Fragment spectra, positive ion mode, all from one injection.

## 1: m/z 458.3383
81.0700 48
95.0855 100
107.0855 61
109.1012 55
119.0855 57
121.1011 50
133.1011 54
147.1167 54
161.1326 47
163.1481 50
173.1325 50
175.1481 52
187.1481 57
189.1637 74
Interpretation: Fragments with one fitting formula: 173.1325 C13H17+, 163.1481 C12H19+, 161.1326 C12H17+, 147.1167 C11H15+, 133.1011 C10H13+, 119.0855 C9H11+, 109.1012 C8H13+, 107.0855 C8H11+, 95.0855 C7H11+, 81.0700 C6H9+. Ranked ion formulas (unconfirmed): C25H49NO4P+ (100% of fragment height); C27H44N3O3+ (100% of fragment height). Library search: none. RT = 259 s

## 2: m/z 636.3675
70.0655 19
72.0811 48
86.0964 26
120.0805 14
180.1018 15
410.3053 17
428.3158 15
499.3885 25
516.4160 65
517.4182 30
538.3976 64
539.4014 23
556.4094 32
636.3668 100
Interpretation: Mass differences fit SO3 to 556.4094. Fragments with one fitting formula: 120.0805 C8H10N+, 86.0964 C5H12N+, 72.0811 C4H10N+, 70.0655 C4H8N+. No formula scored well. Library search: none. RT = 181 s

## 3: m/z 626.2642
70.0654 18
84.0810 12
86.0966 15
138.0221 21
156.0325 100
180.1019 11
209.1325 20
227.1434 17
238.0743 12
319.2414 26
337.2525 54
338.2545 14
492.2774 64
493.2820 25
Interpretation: Fragments with one fitting formula: 86.0966 C5H12N+, 84.0810 C5H10N+, 70.0654 C4H8N+. No formula scored well. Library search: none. RT = 183 s

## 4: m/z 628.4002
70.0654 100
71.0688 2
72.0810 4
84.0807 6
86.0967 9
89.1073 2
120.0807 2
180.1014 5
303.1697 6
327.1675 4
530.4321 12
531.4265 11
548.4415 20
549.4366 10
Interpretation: Mass differences fit SO3 to 548.4415. Fragments with one fitting formula: 86.0967 C5H12N+, 84.0807 C5H10N+, 70.0654 C4H8N+. No formula scored well. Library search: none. RT = 200 s

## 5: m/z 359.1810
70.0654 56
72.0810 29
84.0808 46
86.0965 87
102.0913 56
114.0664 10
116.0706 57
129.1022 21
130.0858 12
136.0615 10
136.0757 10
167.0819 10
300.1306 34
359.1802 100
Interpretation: Fragments with one fitting formula: 116.0706 C5H10NO2+, 86.0965 C5H12N+, 84.0808 C5H10N+, 72.0810 C4H10N+, 70.0654 C4H8N+. Ranked ion formulas (unconfirmed): C16H27N2O7+ (97% of fragment height). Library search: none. RT = 69 s

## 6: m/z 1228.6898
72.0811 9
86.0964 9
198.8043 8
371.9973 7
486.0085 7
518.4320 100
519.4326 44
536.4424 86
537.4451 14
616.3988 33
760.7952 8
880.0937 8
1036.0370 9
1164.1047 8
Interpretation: Fragments with one fitting formula: 86.0964 C5H12N+, 72.0811 C4H10N+. No formula scored well. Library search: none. RT = 189 s

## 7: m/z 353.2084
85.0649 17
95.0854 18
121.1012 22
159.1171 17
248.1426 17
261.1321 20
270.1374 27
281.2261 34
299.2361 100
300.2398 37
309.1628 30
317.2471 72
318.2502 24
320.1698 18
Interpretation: Ion formula probably C18H34KO4+. Another ion of the same compound would help confirm this. Some main peaks are unassigned, so the spectrum may be mixed. RT = 280 s

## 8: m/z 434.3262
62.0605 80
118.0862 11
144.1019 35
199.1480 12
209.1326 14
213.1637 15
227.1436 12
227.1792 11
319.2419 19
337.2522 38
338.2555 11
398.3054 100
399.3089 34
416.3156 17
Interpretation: [M+H-H2O]+ of C26H45NO5; probably CC(CCC(=O)OCCN)C1CCC2C3C(O)CC4CC(O)CCC4(C)C3CC(O)C12C or a near isomer. Likely class: Steroids and steroid derivatives. RT = 201 s.
Candidates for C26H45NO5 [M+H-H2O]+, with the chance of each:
  CC(CCC(=O)OCCN)C1CCC2C3C(O)CC4CC(O)CCC4(C)C3CC(O)C12C, p=40%
  CC(CCC(=O)NCCO)C1CCC2C3C(O)CC4CC(O)CCC4(C)C3CC(O)C12C (in silico), p=4%
  not listed, p=56%
Peak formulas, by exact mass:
  m/z 62.0605 C2H8NO+
  m/z 118.0862 C5H12NO2+
  m/z 144.1019 C7H14NO2+
  m/z 199.1480 C15H19+
  m/z 209.1326 C16H17+
  m/z 213.1637 C16H21+
  m/z 227.1436 C16H19O+
  m/z 227.1792 C17H23+
  m/z 319.2419 C24H31+
  m/z 337.2522 C24H33O+ loss of C2H11NO3
  m/z 398.3054 C26H40NO2+ loss of 2 H2O
  m/z 416.3156 C26H42NO3+ loss of H2O

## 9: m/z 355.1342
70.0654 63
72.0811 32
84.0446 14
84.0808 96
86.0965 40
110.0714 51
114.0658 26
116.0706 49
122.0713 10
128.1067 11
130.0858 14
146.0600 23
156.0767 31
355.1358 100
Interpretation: Fragments with one fitting formula: 116.0706 C5H10NO2+, 86.0965 C5H12N+, 84.0808 C5H10N+, 84.0446 C4H6NO+, 72.0811 C4H10N+, 70.0654 C4H8N+. No formula scored well. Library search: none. RT = 87 s

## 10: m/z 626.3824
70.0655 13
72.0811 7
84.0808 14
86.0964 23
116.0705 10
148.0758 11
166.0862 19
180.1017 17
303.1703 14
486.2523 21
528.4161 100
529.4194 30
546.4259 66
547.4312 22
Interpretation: Mass differences fit SO3 to 546.4259. Fragments with one fitting formula: 116.0705 C5H10NO2+, 86.0964 C5H12N+, 84.0808 C5H10N+, 72.0811 C4H10N+, 70.0655 C4H8N+. No formula scored well. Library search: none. RT = 204 s

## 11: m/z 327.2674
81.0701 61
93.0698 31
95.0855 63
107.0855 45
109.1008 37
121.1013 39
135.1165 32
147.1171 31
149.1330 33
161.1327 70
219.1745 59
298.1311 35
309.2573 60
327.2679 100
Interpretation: Ion formula probably C23H35O+. A better scan would help confirm this. RT = 272 s.
Peak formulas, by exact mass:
  m/z 81.0701 C6H9+
  m/z 93.0698 C7H9+
  m/z 95.0855 C7H11+
  m/z 107.0855 C8H11+
  m/z 109.1008 C8H13+
  m/z 135.1165 C10H15+
  m/z 147.1171 C11H15+
  m/z 149.1330 C11H17+
  m/z 161.1327 C12H17+
  m/z 219.1745 C15H23O+
  m/z 309.2573 C23H33+ loss of H2O
  m/z 327.2679 C23H35O+ (precursor)

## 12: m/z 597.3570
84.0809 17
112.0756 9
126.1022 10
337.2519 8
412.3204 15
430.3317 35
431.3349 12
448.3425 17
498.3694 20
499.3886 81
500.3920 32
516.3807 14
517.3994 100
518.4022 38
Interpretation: Mass differences fit SO3 to 517.3994. Fragments with one fitting formula: 84.0809 C5H10N+. No formula scored well. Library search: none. RT = 200 s

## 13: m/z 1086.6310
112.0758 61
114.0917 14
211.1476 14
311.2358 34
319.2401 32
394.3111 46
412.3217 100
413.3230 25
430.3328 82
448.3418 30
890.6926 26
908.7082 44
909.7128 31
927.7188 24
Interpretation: Fragments with one fitting formula: 114.0917 C6H12NO+. No formula scored well. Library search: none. RT = 247 s

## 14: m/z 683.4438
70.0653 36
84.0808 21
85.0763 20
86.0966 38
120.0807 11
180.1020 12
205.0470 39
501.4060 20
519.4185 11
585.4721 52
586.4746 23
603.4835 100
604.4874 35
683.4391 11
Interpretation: Fragments with one fitting formula: 120.0807 C8H10N+, 86.0966 C5H12N+, 85.0763 C4H9N2+, 84.0808 C5H10N+, 70.0653 C4H8N+. No formula scored well. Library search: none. RT = 192 s

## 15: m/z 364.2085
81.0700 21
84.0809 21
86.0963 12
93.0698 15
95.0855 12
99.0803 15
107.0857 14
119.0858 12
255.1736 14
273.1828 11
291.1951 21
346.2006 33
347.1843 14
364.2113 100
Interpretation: C18H31NNaO5+; most likely C18H31NO5 as [M+Na]+. No structure assigned. A better scan would help confirm this. RT = 168 s.
Peak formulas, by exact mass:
  m/z 81.0700 C6H9+
  m/z 84.0809 C5H10N+
  m/z 86.0963 C5H12N+
  m/z 93.0698 C7H9+
  m/z 95.0855 C7H11+
  m/z 99.0803 C6H11O+
  m/z 107.0857 C8H11+
  m/z 119.0858 C9H11+
  m/z 255.1736 C16H24NaO+
  m/z 273.1828 C16H26NaO2+ loss of C2H5NO3
  m/z 291.1951 C18H27O3+ loss of H4NNaO2
  m/z 346.2006 C18H29NNaO4+ loss of H2O
  m/z 347.1843 C18H28NaO5+ loss of NH3
  m/z 364.2113 C18H31NNaO5+ (precursor)

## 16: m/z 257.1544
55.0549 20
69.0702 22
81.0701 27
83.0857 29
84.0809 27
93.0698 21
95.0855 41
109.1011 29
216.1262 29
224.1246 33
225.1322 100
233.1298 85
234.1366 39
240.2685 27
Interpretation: Fragments with one fitting formula: 109.1011 C8H13+, 95.0855 C7H11+, 93.0698 C7H9+, 84.0809 C5H10N+, 83.0857 C6H11+, 81.0701 C6H9+, 69.0702 C5H9+, 55.0549 C4H7+. No formula scored well. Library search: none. RT = 300 s

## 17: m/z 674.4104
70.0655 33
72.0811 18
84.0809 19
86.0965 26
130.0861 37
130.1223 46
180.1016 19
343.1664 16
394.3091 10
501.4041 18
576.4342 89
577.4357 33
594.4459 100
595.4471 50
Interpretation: Mass differences fit HPO3 to 594.4459, H3PO4 to 576.4342. Fragments with one fitting formula: 86.0965 C5H12N+, 84.0809 C5H10N+, 72.0811 C4H10N+, 70.0655 C4H8N+. No formula scored well. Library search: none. RT = 190 s

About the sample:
Organism or sample type: Mus musculus
Acquired on: Q Exactive
Study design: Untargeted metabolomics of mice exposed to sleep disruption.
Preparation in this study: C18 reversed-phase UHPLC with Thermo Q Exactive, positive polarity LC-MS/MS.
Strain: C57BL/6N
Method: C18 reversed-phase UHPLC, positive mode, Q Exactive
Treatment: sleep disruption (group not specified)
Data set: ONR MouseStudy
Keywords: Sleep disruption
MassIVE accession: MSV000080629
